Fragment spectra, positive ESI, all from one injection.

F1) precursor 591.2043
[113.0206]=7 C3H6NaO3+, [185.0416]=26 C6H10NaO5+, [201.0364]=20 C6H10NaO6+, [203.0525]=13 C6H12NaO6+, [232.0705]=86 C11H13NaO4+•, [351.1050]=6 C17H19O8+, [365.1200]=17 C16H22NaO8+, [381.1155]=16 C18H21O9+, [407.1316]=12 C20H23O9+, [591.2048]=100 precursor
Interpretation: Likely formula C27H36O13 ([M+Na]+, ion C27H36NaO13+). Retention time: 8.9 min.
Ranked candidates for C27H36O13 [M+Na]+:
  0.11 Guaiacylglycerol beta-sinapyl ether 7-O-glucoside, COc1cc(C(OC2OC(CO)C(O)C(O)C2O)C(CO)Oc2c(OC)cc(C=CCO)cc2OC)ccc1O
  0.07 COc1cc(C(O)C(COC2OC(CO)C(O)C(O)C2O)Oc2c(OC)cc(C=CCO)cc2OC)ccc1O
  0.06 Citrusin B, COc1cc(C(O)C(CO)Oc2c(OC)cc(C=CCO)cc2OC)ccc1OC1OC(CO)C(O)C(O)C1O
  0.76 not listed

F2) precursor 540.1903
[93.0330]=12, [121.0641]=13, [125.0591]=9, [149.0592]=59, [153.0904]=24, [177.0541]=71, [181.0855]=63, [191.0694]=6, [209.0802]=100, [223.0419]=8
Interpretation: Ranked ion formulas (unconfirmed): C19H35NNaO15+ 0.35; C25H34NO10S+ 0.32. Fragments with one fitting formula: 153.0904 C9H13O2+, 125.0591 C7H9O2+, 121.0641 C8H9O+, 93.0330 C6H5O+. Retention time: 8.9 min.

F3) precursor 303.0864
[141.0538]=7 C7H9O3+, [151.0385]=100 C8H7O3+, [181.8882]=6, [212.7501]=6
Interpretation: Likely formula C16H14O6 ([M+H]+, ion C16H15O6+). Retention time: 8.9 min.
Ranked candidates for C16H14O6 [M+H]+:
  0.24 COc1cc(C(=O)C(=O)c2ccc(O)c(OC)c2)ccc1O
  0.04 (4-formyl-2-methoxyphenyl) 4-hydroxy-3-methoxybenzoate, COc1cc(C(=O)Oc2ccc(C=O)cc2OC)ccc1O
  0.72 not listed

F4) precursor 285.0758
[221.0597]=1 C15H9O2+ (CH2O2 + H2O lost), [242.0570]=15 C14H10O4+•, [267.0645]=4 C16H11O4+ (H2O lost), [270.0520]=23 C15H10O5+•, [270.0853]=1, [285.0754]=100 precursor
Interpretation: Tentatively Acacetin, COc1ccc(-c2cc(=O)c3c(O)cc(O)cc3o2)cc1 or a related isomer (C16H12O5, [M+H]+). Retention time: 9.0 min.
Ranked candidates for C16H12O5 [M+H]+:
  0.21 Acacetin, COc1ccc(-c2cc(=O)c3c(O)cc(O)cc3o2)cc1
  0.08 Genkwanin, COc1cc(O)c2c(=O)cc(-c3ccc(O)cc3)oc2c1
  0.71 not listed

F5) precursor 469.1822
[81.0330]=10 C5H5O+, [99.0436]=6 C5H7O2+, [109.0280]=6 C6H5O2+, [175.0864]=9 C10H11N2O+, [191.0813]=100 C10H11N2O2+, [271.1076]=6, [289.1180]=17 C15H17N2O4+, [307.1292]=50, [325.1402]=16, [397.1389]=4 C21H21N2O6+ (H8O4 lost)
Interpretation: Best ion formula, uncertain: C21H29N2O10+. Retention time: 9.1 min.

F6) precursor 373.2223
[95.0854]=21 C7H11+, [109.1010]=84 C8H13+, [119.0854]=23 C9H11+, [123.0803]=15 C8H11O+, [133.1010]=23 C10H13+, [135.1167]=100 C10H15+, [137.0960]=27 C9H13O+, [151.1480]=22 C11H19+, [175.1481]=55 C13H19+, [193.1586]=66 C13H21O+
Interpretation: Likely formula C19H32O7 ([M+H]+, ion C19H33O7+). Likely class: Fatty Acyls. Retention time: 9.1 min.
Ranked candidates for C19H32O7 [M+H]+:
  0.12 CC1=CC(=O)CC(C)(C)C1CCC(C)OC1OC(CO)C(O)C(O)C1O
  0.88 not listed

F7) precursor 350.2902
[81.0695]=18 C6H9+, [95.0850]=18 C7H11+, [109.1007]=21 C8H13+, [135.1163]=15 C10H15+, [248.2361]=14 C17H30N+, [260.2366]=30 C18H30N+ (H10O5 lost), [278.2476]=100 C18H32NO+ (H8O4 lost), [296.2583]=66, [314.2701]=25, [332.2791]=16 C18H38NO4+ (H2O lost)
Interpretation: Likely formula C18H39NO5 ([M+H]+, ion C18H40NO5+). Retention time: 9.1 min.

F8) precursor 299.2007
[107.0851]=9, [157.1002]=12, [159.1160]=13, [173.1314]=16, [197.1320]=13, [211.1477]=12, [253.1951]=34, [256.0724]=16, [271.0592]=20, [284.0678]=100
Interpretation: Ion formula C20H27O2+; adduct and structure open. Retention time: 9.2 min.

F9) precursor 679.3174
[109.0278]=22 C6H5O2+, [109.1007]=48 C8H13+, [119.0848]=24 C9H11+, [127.0385]=100 C6H7O3+, [135.1163]=85 C10H15+, [145.0491]=22 C6H9O4+, [175.1477]=76 C13H19+, [193.1582]=85 C13H21O+, [211.1689]=45 C13H23O2+, [271.0809]=20 C12H15O7+
Interpretation: Likely formula C31H50O16 ([M+H]+, ion C31H51O16+). Retention time: 9.4 min.

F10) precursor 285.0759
[242.0571]=18 C14H10O4+•, [270.0521]=36 C15H10O5+•, [285.0754]=100 precursor
Interpretation: Tentatively Acacetin, COc1ccc(-c2cc(=O)c3c(O)cc(O)cc3o2)cc1 or a related isomer (C16H12O5, [M+H]+). Retention time: 9.5 min.
Ranked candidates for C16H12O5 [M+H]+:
  0.11 Acacetin, COc1ccc(-c2cc(=O)c3c(O)cc(O)cc3o2)cc1
  0.08 Genkwanin, COc1cc(O)c2c(=O)cc(-c3ccc(O)cc3)oc2c1
  0.81 not listed

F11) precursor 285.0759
[242.0571]=17 C14H10O4+•, [270.0521]=33 C15H10O5+•, [285.0754]=100 precursor
Interpretation: Tentatively Acacetin, COc1ccc(-c2cc(=O)c3c(O)cc(O)cc3o2)cc1 or a related isomer (C16H12O5, [M+H]+). Retention time: 9.5 min.
Ranked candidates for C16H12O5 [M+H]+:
  0.11 Acacetin, COc1ccc(-c2cc(=O)c3c(O)cc(O)cc3o2)cc1
  0.08 Genkwanin, COc1cc(O)c2c(=O)cc(-c3ccc(O)cc3)oc2c1
  0.81 not listed

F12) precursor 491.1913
[137.0591]=25 C8H9O2+, [151.0748]=43 C9H11O2+, [157.0641]=11 C11H9O+, [189.0904]=42 C12H13O2+, [221.0955]=25 C16H13O+, [249.0905]=16 C17H13O2+, [253.1221]=100 C17H17O2+, [267.1016]=9, [281.1168]=18 C18H17O3+, [285.1122]=28
Interpretation: Best ion formula, uncertain: C25H31O10+. Retention time: 9.5 min.

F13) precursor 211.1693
[81.0694]=30 C6H9+, [95.0850]=39 C7H11+, [107.0850]=36 C8H11+, [109.0643]=16 C7H9O+, [109.1006]=100 C8H13+, [119.0849]=26, [123.0800]=18 C8H11O+ (C5H12O lost), [133.1006]=22 C10H13+ (C3H10O2 lost), [135.1163]=44 C10H15+ (C3H8O2 lost), [151.1112]=19 C10H15O+ (C3H8O lost)
Interpretation: Likely formula C13H22O2 ([M+H]+, ion C13H23O2+). Retention time: 9.6 min.

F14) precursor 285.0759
[242.0570]=17 C14H10O4+•, [270.0520]=32 C15H10O5+•, [285.0754]=100 precursor
Interpretation: Tentatively Acacetin, COc1ccc(-c2cc(=O)c3c(O)cc(O)cc3o2)cc1 or a related isomer (C16H12O5, [M+H]+). Retention time: 9.6 min.
Ranked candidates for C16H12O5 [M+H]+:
  0.21 Acacetin, COc1ccc(-c2cc(=O)c3c(O)cc(O)cc3o2)cc1
  0.08 Genkwanin, COc1cc(O)c2c(=O)cc(-c3ccc(O)cc3)oc2c1
  0.71 not listed

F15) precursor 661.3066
[109.0278]=28 C6H5O2+, [109.1005]=55 C8H13+, [119.0849]=22 C9H11+, [127.0384]=100 C6H7O3+, [133.1006]=21 C10H13+, [135.1162]=90 C10H15+, [145.0489]=22 C6H9O4+, [175.1476]=70 C13H19+, [193.1581]=90 C13H21O+, [211.1687]=55 C13H23O2+
Interpretation: Likely formula C31H48O15 ([M+H]+, ion C31H49O15+). Retention time: 9.7 min.

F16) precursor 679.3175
[109.0277]=22 C6H5O2+, [109.1006]=54 C8H13+, [119.0849]=20 C9H11+, [127.0384]=86 C6H7O3+, [133.1006]=21 C10H13+, [135.1163]=88 C10H15+, [145.0491]=25 C6H9O4+, [175.1476]=69 C13H19+, [193.1581]=100 C13H21O+, [211.1689]=83 C13H23O2+
Interpretation: Likely formula C31H50O16 ([M+H]+, ion C31H51O16+). Retention time: 9.7 min.

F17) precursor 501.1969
[127.0382]=7 C6H7O3+, [163.1115]=35 C11H15O+, [189.1275]=7 C13H17O+, [205.1223]=14 C13H17O2+, [207.1379]=6 C13H19O2+, [217.1218]=4 C14H17O2+, [235.1326]=100 C14H19O3+, [253.1432]=62 C14H21O4+, [307.0979]=4
Interpretation: Likely formula C23H32O12 ([M+H]+, ion C23H33O12+). Retention time: 9.7 min.

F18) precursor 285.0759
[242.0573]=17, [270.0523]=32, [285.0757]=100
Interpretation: Ion formula C16H13O5+; adduct and structure open. Retention time: 9.7 min.

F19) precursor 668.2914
[93.0694]=18 C7H9+, [119.0486]=35 C8H7O+, [121.0643]=19 C8H9O+, [137.0591]=56 C8H9O2+, [147.0435]=100 C9H7O2+, [164.0700]=34 C9H10NO2+, [188.0700]=17 C11H10NO2+, [190.0857]=31 C11H12NO2+, [216.0652]=73 C12H10NO3+, [234.0754]=20 C12H12NO4+
Interpretation: Likely formula C32H45NO14 ([M+H]+, ion C32H46NO14+). Retention time: 9.7 min.

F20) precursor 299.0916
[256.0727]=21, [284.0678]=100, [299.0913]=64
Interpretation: Likely formula C17H14O5 ([M+H]+, ion C17H15O5+). Retention time: 9.8 min.

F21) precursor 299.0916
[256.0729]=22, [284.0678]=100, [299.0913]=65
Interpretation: Likely formula C17H14O5 ([M+H]+, ion C17H15O5+). Retention time: 9.8 min.

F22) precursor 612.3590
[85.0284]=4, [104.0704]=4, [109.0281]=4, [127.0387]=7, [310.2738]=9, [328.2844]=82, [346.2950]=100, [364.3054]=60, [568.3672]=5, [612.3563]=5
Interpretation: Best ion formula, uncertain: C28H54NO13+. Retention time: 9.9 min.

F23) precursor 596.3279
[84.0438]=14 C4H6NO+, [85.0279]=14 C4H5O2+, [127.0383]=26 C6H7O3+, [159.0280]=12 C6H7O5+, [231.0497]=11 C9H11O7+, [266.2475]=32 C17H32NO+, [276.2320]=26 C18H30NO+, [294.2423]=100 C18H32NO2+, [312.2529]=63 C18H34NO3+, [330.2639]=18
Interpretation: Likely formula C27H49NO13 ([M+H]+, ion C27H50NO13+). Retention time: 9.9 min.

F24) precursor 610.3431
[85.0278]=9 C4H5O2+, [86.0594]=14 C4H8NO+, [98.0593]=11 C5H8NO+, [127.0382]=18 C6H7O3+, [224.2365]=12 C15H30N+, [280.2630]=27 C18H34NO+, [290.2474]=15 C19H32NO+, [308.2581]=73 C19H34NO2+, [326.2684]=100 C19H36NO3+, [344.2792]=62
Interpretation: Best ion formula, uncertain: C28H52NO13+. Retention time: 10.0 min.

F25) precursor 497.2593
[95.0850]=40 C7H11+, [109.1006]=46 C8H13+, [151.1476]=35 C11H19+, [165.1634]=57 C12H21+, [175.1478]=69 C13H19+, [183.1738]=66 C12H23O+, [193.1584]=49 C13H21O+, [229.1795]=100 C13H25O3+, [285.2058]=69 C16H29O4+, [303.2160]=60 C16H31O5+
Interpretation: Likely formula C22H40O12 ([M+H]+, ion C22H41O12+). Retention time: 10.0 min.

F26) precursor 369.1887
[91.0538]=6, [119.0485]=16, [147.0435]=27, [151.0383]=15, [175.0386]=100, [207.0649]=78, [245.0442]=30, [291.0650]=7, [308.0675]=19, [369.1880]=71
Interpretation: Fragments with one fitting formula: 91.0538 C7H7+. Retention time: 10.0 min.

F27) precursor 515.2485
[103.0385]=12 C4H7O3+, [107.0847]=12 C8H11+, [127.0386]=23 C6H7O3+, [133.1007]=76 C10H13+, [137.0956]=50 C9H13O+, [149.1321]=13 C11H17+, [151.1114]=9 C10H15O+, [173.1324]=10 C13H17+, [191.1427]=100 C13H19O+, [209.1535]=40 C13H21O2+
Interpretation: Likely formula C25H38O11 ([M+H]+, ion C25H39O11+). Retention time: 10.1 min.
Ranked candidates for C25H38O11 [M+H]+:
  0.09 CC1=CC(=O)CC(C)(C)C1C=CC(C)OC1OC(COC(=O)CC(C)(O)CC(=O)O)C(O)C(O)C1O (in silico)
  0.07 CC1=CC(=O)CC(C)(C)C1C=CC(C)OC1OC(CO)C(O)C(OC(=O)CC(C)(O)CC(=O)O)C1O (in silico)
  0.84 not listed

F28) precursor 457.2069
[107.0852]=11 C8H11+, [121.1011]=13 C9H13+, [133.1009]=13 C10H13+, [137.0953]=10 C9H13O+, [149.1322]=16 C11H17+, [151.1113]=49 C10H15O+, [163.1476]=9 C12H19+, [173.1320]=23 C13H17+, [191.1426]=100 C13H19O+, [209.1526]=16 C13H21O2+
Interpretation: Likely formula C22H32O10 ([M+H]+, ion C22H33O10+). Retention time: 10.1 min.
Ranked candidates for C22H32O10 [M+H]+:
  0.14 CC1=CC(=O)CC(C)(C)C1C=CC(C)OC1OC(COC(=O)CC(=O)O)C(O)C(O)C1O (in silico)
  0.86 not listed

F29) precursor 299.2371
[81.0694]=14 C6H9+, [145.1005]=14 C11H13+, [157.1005]=21 C12H13+, [171.1161]=13 C13H15+, [185.1316]=13 C14H17+, [211.1476]=17 C16H19+ (C5H12O lost), [225.1628]=13 C17H21+ (C4H10O lost), [256.0722]=16, [281.2260]=26 C21H29+ (H2O lost), [284.0676]=100
Interpretation: Ion formula C21H31O+; adduct and structure open. Retention time: 10.2 min.

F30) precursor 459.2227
[95.0849]=13 C7H11+, [109.1005]=61 C8H13+, [119.0849]=23 C9H11+, [133.1006]=18 C10H13+, [135.1162]=100 C10H15+, [137.0954]=16 C9H13O+, [151.1476]=14 C11H19+, [175.1475]=64 C13H19+, [193.1581]=66 C13H21O+, [211.1687]=14 C13H23O2+
Interpretation: Tentatively CC1=CC(=O)CC(C)(C)C1CCC(C)OC1OC(COC(=O)CC(=O)O)C(O)C(O)C1O or a related isomer (C22H34O10, [M+H]+). Likely class: Fatty Acyls. Retention time: 10.2 min.
Ranked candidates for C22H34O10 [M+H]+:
  0.69 CC1=CC(=O)CC(C)(C)C1CCC(C)OC1OC(COC(=O)CC(=O)O)C(O)C(O)C1O
  0.31 not listed

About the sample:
Organism: Sorghum bicolor
Acquired on: Orbitrap Fusion
Preparation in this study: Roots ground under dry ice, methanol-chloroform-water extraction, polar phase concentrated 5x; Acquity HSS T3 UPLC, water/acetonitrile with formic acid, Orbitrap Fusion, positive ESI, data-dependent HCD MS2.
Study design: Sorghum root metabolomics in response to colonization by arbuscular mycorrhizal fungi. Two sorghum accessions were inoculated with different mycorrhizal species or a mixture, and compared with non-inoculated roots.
Material: root
Method: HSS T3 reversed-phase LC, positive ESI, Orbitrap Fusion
Strain: accession PI29
Study: Sorghum Root Metabolomics
